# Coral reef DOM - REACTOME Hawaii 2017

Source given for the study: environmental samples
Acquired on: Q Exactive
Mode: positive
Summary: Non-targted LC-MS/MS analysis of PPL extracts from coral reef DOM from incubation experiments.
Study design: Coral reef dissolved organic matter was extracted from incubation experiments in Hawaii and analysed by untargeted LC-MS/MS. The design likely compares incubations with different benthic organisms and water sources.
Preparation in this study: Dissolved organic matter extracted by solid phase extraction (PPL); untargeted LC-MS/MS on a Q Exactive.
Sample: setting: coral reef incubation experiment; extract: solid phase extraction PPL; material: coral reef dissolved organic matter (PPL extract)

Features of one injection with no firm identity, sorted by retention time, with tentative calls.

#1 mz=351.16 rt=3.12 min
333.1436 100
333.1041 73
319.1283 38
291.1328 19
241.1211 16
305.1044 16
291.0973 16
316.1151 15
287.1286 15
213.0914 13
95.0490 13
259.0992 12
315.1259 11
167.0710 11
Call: Small ions: 167.0710 C9H11O3+, 95.0490 C6H7O+.

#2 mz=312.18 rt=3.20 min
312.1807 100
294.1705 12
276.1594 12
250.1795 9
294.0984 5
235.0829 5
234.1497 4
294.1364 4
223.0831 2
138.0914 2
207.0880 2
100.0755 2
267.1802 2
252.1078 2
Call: Small ions: 138.0914 C8H12NO+, 100.0755 C5H10NO+.

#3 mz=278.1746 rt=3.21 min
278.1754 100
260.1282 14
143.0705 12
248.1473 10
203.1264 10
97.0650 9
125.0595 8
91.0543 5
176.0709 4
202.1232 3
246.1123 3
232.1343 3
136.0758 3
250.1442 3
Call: Small ions: 143.0705 C7H11O3+, 136.0758 C8H10NO+, 125.0595 C7H9O2+, 97.0650 C6H9O+, 91.0543 C7H7+. Commonly read as 136.0758 (tyrosine immonium), 91.0543 (benzyl or tropylium), though other structures fit.
